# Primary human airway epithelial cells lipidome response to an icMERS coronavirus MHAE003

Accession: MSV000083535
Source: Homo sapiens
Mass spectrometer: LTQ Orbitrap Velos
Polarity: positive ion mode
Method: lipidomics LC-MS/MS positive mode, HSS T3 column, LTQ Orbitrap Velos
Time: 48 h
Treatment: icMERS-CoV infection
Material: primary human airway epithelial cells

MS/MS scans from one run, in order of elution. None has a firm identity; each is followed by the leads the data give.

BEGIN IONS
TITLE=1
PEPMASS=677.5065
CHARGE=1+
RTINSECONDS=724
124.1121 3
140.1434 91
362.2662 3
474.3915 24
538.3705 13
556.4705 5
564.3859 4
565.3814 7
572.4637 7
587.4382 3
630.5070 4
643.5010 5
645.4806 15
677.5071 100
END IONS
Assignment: Tentative composition C37H74O8P+. This scan alone may not settle the call.

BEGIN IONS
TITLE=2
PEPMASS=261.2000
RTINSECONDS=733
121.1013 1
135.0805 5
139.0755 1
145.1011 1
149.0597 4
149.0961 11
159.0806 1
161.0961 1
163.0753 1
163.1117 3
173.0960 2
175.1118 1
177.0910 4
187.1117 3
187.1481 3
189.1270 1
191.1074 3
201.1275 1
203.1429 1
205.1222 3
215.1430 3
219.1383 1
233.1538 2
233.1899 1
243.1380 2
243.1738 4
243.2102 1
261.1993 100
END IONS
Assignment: Unknown.

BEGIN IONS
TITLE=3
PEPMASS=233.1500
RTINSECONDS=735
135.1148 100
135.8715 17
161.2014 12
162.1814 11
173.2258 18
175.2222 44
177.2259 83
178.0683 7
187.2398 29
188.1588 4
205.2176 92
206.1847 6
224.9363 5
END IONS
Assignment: Tentative composition C13H22NaO2+. Another ion of the same compound would help confirm this. Much of the strong signal is not assigned to this ion.

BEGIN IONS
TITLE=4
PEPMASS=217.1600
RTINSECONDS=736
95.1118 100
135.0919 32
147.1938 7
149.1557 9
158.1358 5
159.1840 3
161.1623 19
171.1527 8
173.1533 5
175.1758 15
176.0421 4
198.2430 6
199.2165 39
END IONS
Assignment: Tentative composition C15H21O+. This scan alone may not settle the call. Much of the strong signal is not assigned to this ion.

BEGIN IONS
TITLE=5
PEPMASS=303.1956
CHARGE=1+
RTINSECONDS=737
109.1012 5 C8H13+
121.1012 5 C9H13+
124.1120 5
135.0804 9 C9H11O+
135.1168 4 C10H15+
139.1116 5 C9H15O+
149.0596 28 C9H9O2+
163.1116 5 C11H15O+
171.1127 22
175.1116 5 C12H15O+
181.1221 4 C11H17O2+
191.0701 9 C11H11O3+
191.1066 4 C12H15O2+
201.1272 5 C14H17O+
203.1065 4 C13H15O2+
203.1391 8
215.0468 17
229.1221 4 C15H17O2+ loss of C4H10O
233.1510 4
243.1376 4 C16H19O2+ loss of C3H8O
245.1535 7 C16H21O2+ loss of C3H6O
247.0731 38
247.1324 7 C15H19O3+ loss of C4H8
257.1900 6 C18H25O+ loss of CH2O2
267.1743 4 C19H23O+ loss of 2 H2O
285.1846 16 C19H25O2+ loss of H2O
286.1800 8
303.1949 100 C19H27O3+ precursor
END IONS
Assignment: Likely formula C19H26O3 ([M+H]+, ion C19H27O3+). Confidence 0.84.

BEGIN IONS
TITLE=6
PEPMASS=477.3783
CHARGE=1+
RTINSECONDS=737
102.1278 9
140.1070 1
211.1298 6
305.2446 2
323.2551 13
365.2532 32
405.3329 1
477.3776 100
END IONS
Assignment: Candidate ion formulas, none certain: C27H49N4O3+ (96% of fragment height). Fragments with one fitting formula: 102.1278 C6H16N+.

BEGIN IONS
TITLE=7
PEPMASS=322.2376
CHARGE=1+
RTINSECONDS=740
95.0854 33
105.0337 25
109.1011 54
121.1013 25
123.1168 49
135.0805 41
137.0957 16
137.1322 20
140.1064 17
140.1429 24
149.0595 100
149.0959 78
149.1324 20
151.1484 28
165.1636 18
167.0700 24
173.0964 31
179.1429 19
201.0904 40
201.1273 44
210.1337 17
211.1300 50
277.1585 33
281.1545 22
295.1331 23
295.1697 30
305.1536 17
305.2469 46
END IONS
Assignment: Candidate ion formulas, none certain: C19H32NO3+ (62% of fragment height). Fragments with one fitting formula: 165.1636 C12H21+, 151.1484 C11H19+, 149.1324 C11H17+, 140.1429 C9H18N+, 137.1322 C10H17+, 123.1168 C9H15+, 121.1013 C9H13+, 109.1011 C8H13+, 95.0854 C7H11+.

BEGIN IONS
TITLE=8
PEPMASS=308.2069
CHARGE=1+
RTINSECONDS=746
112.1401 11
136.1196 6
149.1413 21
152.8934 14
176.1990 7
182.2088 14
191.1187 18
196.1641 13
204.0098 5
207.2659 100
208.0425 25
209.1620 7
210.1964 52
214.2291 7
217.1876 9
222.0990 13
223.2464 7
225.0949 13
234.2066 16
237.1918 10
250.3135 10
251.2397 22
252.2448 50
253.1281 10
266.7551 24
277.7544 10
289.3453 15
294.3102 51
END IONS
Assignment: Tentative composition C14H30NO6+. Another ion of the same compound would help confirm this. Much of the strong signal is not assigned to this ion.

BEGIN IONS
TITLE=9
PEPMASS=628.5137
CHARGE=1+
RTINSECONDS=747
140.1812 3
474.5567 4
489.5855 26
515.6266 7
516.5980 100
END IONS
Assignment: Reads as inorganic or metal-containing ion. This scan alone may not settle the call. Confidence 0.78.

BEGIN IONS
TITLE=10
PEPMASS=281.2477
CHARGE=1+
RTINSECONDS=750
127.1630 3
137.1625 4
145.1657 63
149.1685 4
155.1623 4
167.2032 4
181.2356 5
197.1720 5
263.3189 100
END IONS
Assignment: Composition C18H33O2+; not identified further. This scan alone may not settle the call. Much of the strong signal is not assigned to this ion.

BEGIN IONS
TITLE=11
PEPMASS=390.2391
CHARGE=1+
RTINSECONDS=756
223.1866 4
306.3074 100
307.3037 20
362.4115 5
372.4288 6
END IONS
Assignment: Composition C21H32N3O4+; not identified further. This scan alone may not settle the call. Much of the strong signal is not assigned to this ion.

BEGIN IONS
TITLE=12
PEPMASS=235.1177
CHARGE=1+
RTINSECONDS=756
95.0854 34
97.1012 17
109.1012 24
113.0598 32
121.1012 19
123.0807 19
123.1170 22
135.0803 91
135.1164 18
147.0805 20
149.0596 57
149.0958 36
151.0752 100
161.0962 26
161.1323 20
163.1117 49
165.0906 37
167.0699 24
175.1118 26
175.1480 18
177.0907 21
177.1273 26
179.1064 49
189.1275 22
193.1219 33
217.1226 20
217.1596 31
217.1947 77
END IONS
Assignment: Fragments with one fitting formula: 97.1012 C7H13+, 95.0854 C7H11+.

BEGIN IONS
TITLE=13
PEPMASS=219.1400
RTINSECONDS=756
95.0856 2 C7H11+
96.0889 2
97.0649 4 C6H9O+
107.0492 1 C7H7O+
121.0284 1 C7H5O2+ loss of C7H14
121.1011 1 C9H13+ loss of C5H6O2
135.0804 4 C9H11O+ loss of C5H8O
135.1169 1 C10H15+ loss of C4H4O2
136.0839 1
145.0649 1 C10H9O+ loss of C4H10O
147.0805 1 C10H11O+ loss of C4H8O
149.0597 13 C9H9O2+ loss of C5H10
149.0962 1 C10H13O+ loss of C4H6O
149.1329 1 C11H17+ loss of C3H2O2
159.0802 1 C11H11O+ loss of C3H8O
163.0753 1 C10H11O2+ loss of C4H8
163.1481 1 C12H19+ loss of C2O2
173.0959 4 C12H13O+ loss of C2H6O
175.1115 1 C12H15O+ loss of C2H4O
177.0909 3 C11H13O2+ loss of C3H6
177.1273 1 C12H17O+ loss of C2H2O
191.1066 1 C12H15O2+ loss of C2H4
191.1429 1 C13H19O+ loss of CO
201.0909 1
201.1272 8 C14H17O+ loss of H2O
219.1378 100 C14H19O2+ precursor
END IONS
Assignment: Likely formula C14H18O2 ([M+H]+, ion C14H19O2+). Confidence 0.75.

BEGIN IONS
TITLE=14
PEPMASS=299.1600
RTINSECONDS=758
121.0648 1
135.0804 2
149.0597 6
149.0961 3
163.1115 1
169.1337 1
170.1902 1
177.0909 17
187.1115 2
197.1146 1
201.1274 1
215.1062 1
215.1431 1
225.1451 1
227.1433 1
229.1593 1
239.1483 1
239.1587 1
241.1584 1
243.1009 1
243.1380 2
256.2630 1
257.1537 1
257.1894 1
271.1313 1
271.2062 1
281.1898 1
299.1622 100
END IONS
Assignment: Candidate ion formulas, none certain: C14H23N2O5+ (64% of fragment height).

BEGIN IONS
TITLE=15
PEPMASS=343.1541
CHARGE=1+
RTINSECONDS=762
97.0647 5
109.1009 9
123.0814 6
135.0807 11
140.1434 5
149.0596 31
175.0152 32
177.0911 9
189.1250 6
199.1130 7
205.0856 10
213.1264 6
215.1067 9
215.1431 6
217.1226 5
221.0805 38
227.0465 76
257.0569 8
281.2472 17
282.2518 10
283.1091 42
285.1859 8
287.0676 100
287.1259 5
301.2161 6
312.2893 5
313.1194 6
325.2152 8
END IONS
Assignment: Reads as metal adduct ion. Confidence 0.52.

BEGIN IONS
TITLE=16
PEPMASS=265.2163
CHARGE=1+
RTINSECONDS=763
95.0855 7 C7H11+
107.0855 6 C8H11+
109.1012 9 C8H13+
111.1169 5 C8H15+
119.0491 7 C8H7O+
121.1011 7 C9H13+
123.0805 7 C8H11O+
123.1170 8 C9H15+
135.0804 8 C9H11O+
135.1169 7 C10H15+
137.0959 8 C9H13O+
149.0596 8
149.1325 6 C11H17+
151.1482 6 C11H19+
153.0909 7 C9H13O2+
163.1114 5 C11H15O+
167.0702 12
179.1430 5 C12H19O+ loss of C5H10O
181.0858 9
181.1223 6 C11H17O2+ loss of C6H12
189.1638 5 C14H21+ loss of C3H8O2
195.1378 6 C12H19O2+ loss of C5H10
207.1742 9 C14H23O+ loss of C3H6O
209.1534 7 C13H21O2+ loss of C4H8
229.1946 5 C17H25+ loss of 2 H2O
247.1689 5
247.2052 14 C17H27O+ loss of H2O
265.2153 100 C17H29O2+ precursor
END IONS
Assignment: Composition C17H29O2+; not identified further. Confidence 0.99.

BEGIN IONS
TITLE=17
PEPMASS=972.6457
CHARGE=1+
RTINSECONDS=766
117.0912 7 C6H13O2+
121.0648 23 C8H9O+
131.0702 13 C6H11O3+
133.0859 100 C6H13O3+
147.0803 23 C10H11O+
149.0961 10 C10H13O+
163.1117 5 C11H15O+
165.0909 19 C10H13O2+
167.1063 4
175.0962 8 C8H15O4+
177.1120 19 C8H17O4+
191.1060 6 C12H15O2+
193.1224 4 C12H17O2+
209.1172 5 C12H17O3+
233.1897 65 C16H25O+
247.2053 3
259.2057 8 C18H27O+
275.2365 4 C19H31O+
277.2162 74 C18H29O2+
END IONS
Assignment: Likely formula C48H90O18 ([M+NH4]+, ion C48H94NO18+). Confidence 0.71.
Chance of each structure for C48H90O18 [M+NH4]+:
- 0.20 CC(C)(C)CC(C)(C)c1ccc(OCCOCCOCCOCCOCCOCCOCCOCCOCCOCCOCCOCCOCCOCCOCCOCCOCCO)cc1
- 0.18 CCCCCCCCc1ccc(OCCOCCOCCOCCOCCOCCOCCOCCOCCOCCOCCOCCOCCOCCOCCOCCOCCO)cc1
- 0.62 other

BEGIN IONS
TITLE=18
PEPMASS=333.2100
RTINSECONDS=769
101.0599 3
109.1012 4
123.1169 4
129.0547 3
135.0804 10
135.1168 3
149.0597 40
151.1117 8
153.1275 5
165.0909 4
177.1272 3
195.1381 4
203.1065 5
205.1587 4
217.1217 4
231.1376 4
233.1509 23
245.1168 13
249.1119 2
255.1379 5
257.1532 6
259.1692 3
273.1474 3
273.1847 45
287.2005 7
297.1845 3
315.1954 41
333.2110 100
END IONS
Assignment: Likely calcium adduct ion: CaC16H36NOCl+. Confidence 0.55.

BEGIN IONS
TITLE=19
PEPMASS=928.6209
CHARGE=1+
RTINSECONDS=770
117.0910 7 C6H13O2+
121.0648 22 C8H9O+
131.0702 13 C6H11O3+
133.0859 100 C6H13O3+
140.1434 10
147.0804 19 C10H11O+
149.0959 9 C10H13O+
163.1114 5 C11H15O+
165.0907 17 C10H13O2+
167.1062 4
175.0962 9 C8H15O4+
177.1120 20 C8H17O4+
191.1064 7 C12H15O2+
193.1221 4 C12H17O2+
209.1168 6 C12H17O3+
211.1327 3
233.1897 67 C16H25O+
259.2055 9 C18H27O+
275.2369 3
277.2162 77 C18H29O2+
321.2437 3
END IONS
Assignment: Tentatively CCCCCCCCc1ccc(OCCOCCOCCOCCOCCOCCOCCOCCOCCOCCOCCOCCOCCOCCOCCOCCO)cc1 or a related isomer (C46H86O17, [M+NH4]+). Confidence 0.50.
Chance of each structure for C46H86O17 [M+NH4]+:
- 0.27 CC(C)(C)CC(C)(C)c1ccc(OCCOCCOCCOCCOCCOCCOCCOCCOCCOCCOCCOCCOCCOCCOCCOCCO)cc1
- 0.13 CCCCCCCCc1ccc(OCCOCCOCCOCCOCCOCCOCCOCCOCCOCCOCCOCCOCCOCCOCCOCCO)cc1
- 0.60 other
